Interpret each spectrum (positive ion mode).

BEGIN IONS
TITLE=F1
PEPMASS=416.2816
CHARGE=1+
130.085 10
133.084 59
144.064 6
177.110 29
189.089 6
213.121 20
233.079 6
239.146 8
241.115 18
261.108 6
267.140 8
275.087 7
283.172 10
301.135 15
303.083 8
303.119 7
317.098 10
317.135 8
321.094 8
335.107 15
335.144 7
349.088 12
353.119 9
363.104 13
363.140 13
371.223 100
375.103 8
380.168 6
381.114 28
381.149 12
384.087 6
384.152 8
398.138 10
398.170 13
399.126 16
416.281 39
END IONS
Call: Ion C18H42NO9+, likely [M+NH4]+ of C18H38O9; structure open. Class: Organooxygen compounds. A better scan would help confirm this. RT = 170 s.
Peak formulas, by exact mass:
  133.084 = C6H13O3+
  177.110 = C8H17O4+
  189.089 = C12H13O2+
  239.146 = C10H23O6+ loss of C8H19NO3
  283.172 = C12H27O7+ loss of C6H15NO2
  371.223 = C16H35O9+ loss of C2H7N
  416.281 = C18H42NO9+ (precursor)

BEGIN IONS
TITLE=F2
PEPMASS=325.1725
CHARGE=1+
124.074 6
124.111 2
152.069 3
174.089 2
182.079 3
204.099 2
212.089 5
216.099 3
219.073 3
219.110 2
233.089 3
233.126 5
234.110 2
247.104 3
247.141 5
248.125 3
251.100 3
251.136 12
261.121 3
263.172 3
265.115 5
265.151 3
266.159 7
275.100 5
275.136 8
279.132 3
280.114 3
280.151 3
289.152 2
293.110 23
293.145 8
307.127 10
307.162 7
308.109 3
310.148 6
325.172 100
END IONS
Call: Likely calcium adduct ion: CaC10H29N4O5+. RT = 173 s

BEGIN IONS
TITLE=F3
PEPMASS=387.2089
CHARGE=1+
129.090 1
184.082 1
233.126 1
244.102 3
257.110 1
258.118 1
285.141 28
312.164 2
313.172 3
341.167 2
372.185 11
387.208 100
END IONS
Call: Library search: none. Candidate ion formulas, none certain: C18H31N2O7+ (score 0.73, explains 96%). The first would be C18H30N2O7 as [M+H]+. Assuming C18H31N2O7+: fragment formulas: 341.167 C16H25N2O6+, 313.172 C15H25N2O5+, 285.141 C13H21N2O5+. RT = 175 s

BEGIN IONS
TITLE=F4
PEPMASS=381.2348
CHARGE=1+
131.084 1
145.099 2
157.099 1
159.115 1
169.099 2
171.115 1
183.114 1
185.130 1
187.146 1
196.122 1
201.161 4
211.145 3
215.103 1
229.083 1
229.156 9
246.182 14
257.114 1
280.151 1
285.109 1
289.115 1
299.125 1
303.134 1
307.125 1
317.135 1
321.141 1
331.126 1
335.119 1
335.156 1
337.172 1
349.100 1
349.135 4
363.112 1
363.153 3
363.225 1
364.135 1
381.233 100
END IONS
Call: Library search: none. Candidate ion formulas, none certain: C20H33N2O5+ (score 0.77, explains 54%). The first would be C20H32N2O5 as [M+H]+. Assuming C20H33N2O5+: peaks explained: 337.172 C17H25N2O5+, 280.151 C15H22NO4+, 246.182 C16H24NO+, 229.156 C16H21O+, 201.161 C15H21+, 187.146 C14H19+, 185.130 C14H17+, 183.114 C14H15+, 171.115 C13H15+, 169.099 C13H13+, 159.115 C12H15+, 145.099 C11H13+, 131.084 C10H11+. RT = 178 s

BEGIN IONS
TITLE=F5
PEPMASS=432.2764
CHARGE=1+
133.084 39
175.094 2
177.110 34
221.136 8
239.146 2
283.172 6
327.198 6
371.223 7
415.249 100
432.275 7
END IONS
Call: Likely Nonaethylene glycol, OCCOCCOCCOCCOCCOCCOCCOCCOCCO (C18H38O10, [M+NH4]+). Class: Organooxygen compounds. RT = 180 s.
Peak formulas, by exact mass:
  133.084 = C6H13O3+
  177.110 = C8H17O4+
  221.136 = C10H21O5+
  283.172 = C12H27O7+ loss of C6H15NO3
  327.198 = C14H31O8+ loss of C4H11NO2
  371.223 = C16H35O9+ loss of C2H7NO
  415.249 = C18H39O10+ loss of NH3
  432.275 = C18H42NO10+ (precursor)
Chance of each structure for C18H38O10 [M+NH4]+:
  Nonaethylene glycol, OCCOCCOCCOCCOCCOCCOCCOCCOCCO (0.89)
  other (0.11)

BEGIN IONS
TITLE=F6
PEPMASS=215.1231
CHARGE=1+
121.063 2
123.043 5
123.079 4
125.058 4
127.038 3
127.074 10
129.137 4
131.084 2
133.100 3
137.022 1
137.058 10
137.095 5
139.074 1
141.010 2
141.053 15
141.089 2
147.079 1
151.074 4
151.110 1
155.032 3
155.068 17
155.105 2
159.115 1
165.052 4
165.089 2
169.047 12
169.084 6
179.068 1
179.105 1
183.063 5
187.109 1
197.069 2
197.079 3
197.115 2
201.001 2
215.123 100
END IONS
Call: Best ion formula, uncertain: C7H15N6O2+. This spectrum alone may not be enough to confirm it. RT = 180 s

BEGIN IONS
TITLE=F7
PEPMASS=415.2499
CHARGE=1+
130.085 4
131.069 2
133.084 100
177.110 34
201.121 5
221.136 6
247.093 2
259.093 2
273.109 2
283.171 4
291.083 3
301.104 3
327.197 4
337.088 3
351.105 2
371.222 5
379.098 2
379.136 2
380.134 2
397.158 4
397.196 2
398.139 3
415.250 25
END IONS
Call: Likely Nonaethylene glycol, OCCOCCOCCOCCOCCOCCOCCOCCOCCO (C18H38O10, [M+H]+). RT = 181 s.
Peak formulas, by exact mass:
  133.084 = C6H13O3+
  177.110 = C8H17O4+
  221.136 = C10H21O5+ loss of C8H18O5
  371.222 = C16H35O9+ loss of C2H4O
  415.250 = C18H39O10+ (precursor)
Chance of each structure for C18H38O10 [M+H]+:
  Nonaethylene glycol, OCCOCCOCCOCCOCCOCCOCCOCCOCCO (0.83)
  other (0.17)

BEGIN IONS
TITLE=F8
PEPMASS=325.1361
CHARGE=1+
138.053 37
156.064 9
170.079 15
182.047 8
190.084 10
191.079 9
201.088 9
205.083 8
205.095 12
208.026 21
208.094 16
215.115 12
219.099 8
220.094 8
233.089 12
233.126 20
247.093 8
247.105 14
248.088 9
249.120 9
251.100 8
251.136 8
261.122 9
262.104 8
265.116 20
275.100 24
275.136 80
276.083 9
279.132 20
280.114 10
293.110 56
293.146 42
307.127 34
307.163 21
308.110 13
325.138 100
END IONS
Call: Composition C15H21N2O6+; not identified further. RT = 182 s.
Peak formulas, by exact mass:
  138.053 = C7H8NO2+ loss of C8H13NO4
  156.064 = C7H10NO3+ loss of C8H11NO3
  170.079 = C8H12NO3+ loss of C7H9NO3
  190.084 = C11H12NO2+ loss of C4H9NO4
  191.079 = C10H11N2O2+ loss of C5H10O4
  201.088 = C13H13O2+ loss of C2H8N2O4
  205.083 = C12H13O3+ loss of C3H8N2O3
  205.095 = C11H13N2O2+ loss of C4H8O4
  208.094 = C11H14NO3+ loss of C4H7NO3
  215.115 = C13H15N2O+ loss of C2H6O5
  219.099 = C13H15O3+ loss of C2H6N2O3
  220.094 = C12H14NO3+ loss of C3H7NO3
  233.089 = C12H13N2O3+ loss of C3H8O3
  233.126 = C13H17N2O2+ loss of C2H4O4
  247.093 = C14H15O4+ loss of CH6N2O2
  247.105 = C13H15N2O3+ loss of C2H6O3
  248.088 = C13H14NO4+ loss of C2H7NO2
  249.120 = C13H17N2O3+ loss of C2H4O3
  251.100 = C12H15N2O4+ loss of C3H6O2
  251.136 = C13H19N2O3+ loss of C2H2O3
  262.104 = C14H16NO4+ loss of CH5NO2
  265.116 = C13H17N2O4+ loss of C2H4O2
  275.100 = C14H15N2O4+ loss of CH6O2
  276.083 = C14H14NO5+ loss of CH7NO
  293.110 = C14H17N2O5+ loss of CH4O
  308.110 = C15H18NO6+ loss of NH3
  325.138 = C15H21N2O6+ (precursor)

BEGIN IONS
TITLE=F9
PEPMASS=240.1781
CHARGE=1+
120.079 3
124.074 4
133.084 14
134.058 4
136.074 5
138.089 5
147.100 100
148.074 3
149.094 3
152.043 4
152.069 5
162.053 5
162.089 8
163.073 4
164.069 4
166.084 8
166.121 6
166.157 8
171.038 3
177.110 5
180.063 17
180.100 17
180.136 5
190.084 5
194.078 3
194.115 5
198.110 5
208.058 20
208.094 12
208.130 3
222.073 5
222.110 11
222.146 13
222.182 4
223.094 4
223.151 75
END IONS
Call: [M+NH4]+ of C10H22O5; a weak lead is Tetraglyme, COCCOCCOCCOCCOC or something close to it. RT = 182 s.
Peak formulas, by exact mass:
  147.100 = C7H15O3+ loss of C3H11NO2
  177.110 = C8H17O4+ loss of C2H9NO
  223.151 = C10H23O5+ loss of NH3
Chance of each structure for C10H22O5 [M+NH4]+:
  Tetraglyme, COCCOCCOCCOCCOC (0.13)
  other (0.87)

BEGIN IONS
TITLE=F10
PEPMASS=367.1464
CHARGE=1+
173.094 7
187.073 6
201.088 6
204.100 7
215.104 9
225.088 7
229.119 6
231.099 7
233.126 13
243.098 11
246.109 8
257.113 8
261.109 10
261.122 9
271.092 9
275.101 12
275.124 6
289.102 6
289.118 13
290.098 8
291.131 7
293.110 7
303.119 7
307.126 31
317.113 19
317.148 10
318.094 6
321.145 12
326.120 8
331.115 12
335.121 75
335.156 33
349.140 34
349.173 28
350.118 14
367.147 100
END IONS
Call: Composition C17H23N2O7+; not identified further. A better scan would help confirm this. RT = 186 s

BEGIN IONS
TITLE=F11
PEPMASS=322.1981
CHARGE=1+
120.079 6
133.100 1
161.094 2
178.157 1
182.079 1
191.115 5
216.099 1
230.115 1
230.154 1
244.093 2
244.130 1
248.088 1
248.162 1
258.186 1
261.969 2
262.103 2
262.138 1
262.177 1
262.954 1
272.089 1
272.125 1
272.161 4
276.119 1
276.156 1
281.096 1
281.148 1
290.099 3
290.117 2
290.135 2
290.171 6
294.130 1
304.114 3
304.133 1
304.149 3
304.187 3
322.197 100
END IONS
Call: Best ion formula, uncertain: C18H28NO4+. RT = 187 s

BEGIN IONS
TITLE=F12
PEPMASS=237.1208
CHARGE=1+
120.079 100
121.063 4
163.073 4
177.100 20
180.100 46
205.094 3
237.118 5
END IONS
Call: Likely methyl (2S)-2-[(2-aminoacetyl)amino]-3-phenylpropanoate, COC(=O)C(Cc1ccccc1)NC(=O)CN or a close isomer (C12H16N2O3, [M+H]+). Class: Carboxylic acids and derivatives. RT = 189 s.
Peak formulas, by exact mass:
  120.079 = C8H10N+ loss of C4H7NO3
  177.100 = C10H13N2O+ loss of C2H4O2
  180.100 = C10H14NO2+ loss of C2H3NO
  237.118 = C12H17N2O3+ (precursor)
Chance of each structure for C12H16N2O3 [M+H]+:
  methyl (2S)-2-[(2-aminoacetyl)amino]-3-phenylpropanoate, COC(=O)C(Cc1ccccc1)NC(=O)CN (0.75)
  other (0.25)

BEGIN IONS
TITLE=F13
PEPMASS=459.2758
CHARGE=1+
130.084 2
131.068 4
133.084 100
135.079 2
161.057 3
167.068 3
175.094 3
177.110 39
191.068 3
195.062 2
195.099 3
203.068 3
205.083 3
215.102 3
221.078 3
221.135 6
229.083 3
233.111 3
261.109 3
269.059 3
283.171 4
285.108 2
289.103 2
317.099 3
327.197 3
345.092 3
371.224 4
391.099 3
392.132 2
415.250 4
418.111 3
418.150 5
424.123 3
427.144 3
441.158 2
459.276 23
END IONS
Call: Likely decaethylene glycol, OCCOCCOCCOCCOCCOCCOCCOCCOCCOCCO (C20H42O11, [M+H]+). Class: Organooxygen compounds. RT = 193 s.
Peak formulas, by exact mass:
  133.084 = C6H13O3+
  177.110 = C8H17O4+
  221.135 = C10H21O5+
  459.276 = C20H43O11+ (precursor)
Chance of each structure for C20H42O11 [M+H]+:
  decaethylene glycol, OCCOCCOCCOCCOCCOCCOCCOCCOCCOCCO (0.80)
  other (0.20)

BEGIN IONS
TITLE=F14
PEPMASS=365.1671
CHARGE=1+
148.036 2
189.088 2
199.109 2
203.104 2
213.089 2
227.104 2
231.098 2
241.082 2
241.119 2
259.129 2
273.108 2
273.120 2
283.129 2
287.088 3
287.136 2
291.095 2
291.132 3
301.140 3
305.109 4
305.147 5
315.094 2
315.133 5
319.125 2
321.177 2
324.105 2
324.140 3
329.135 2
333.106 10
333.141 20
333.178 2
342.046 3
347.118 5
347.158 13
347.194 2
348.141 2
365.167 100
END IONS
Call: Composition C18H25N2O6+; not identified further. RT = 193 s

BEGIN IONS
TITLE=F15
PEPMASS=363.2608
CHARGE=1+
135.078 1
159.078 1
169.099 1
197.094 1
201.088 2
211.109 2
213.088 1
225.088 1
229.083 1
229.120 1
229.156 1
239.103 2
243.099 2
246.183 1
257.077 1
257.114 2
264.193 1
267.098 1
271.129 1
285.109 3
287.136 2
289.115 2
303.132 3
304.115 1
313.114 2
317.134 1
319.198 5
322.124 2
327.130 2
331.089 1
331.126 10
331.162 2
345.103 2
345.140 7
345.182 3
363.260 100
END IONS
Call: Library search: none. Formula: undetermined. By mass alone: 135.078 C9H11O+. RT = 196 s

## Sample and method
Listed for the study as a whole: Synechococcus, environmental samples
Acquired on: Orbitrap Fusion
Preparation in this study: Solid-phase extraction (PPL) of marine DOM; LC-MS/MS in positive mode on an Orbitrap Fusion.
Method: positive mode MS2, Orbitrap Fusion
Material: algal extract diluted in marine DOM
Data set: DOM Interlab-LCMS 2021 - lab20
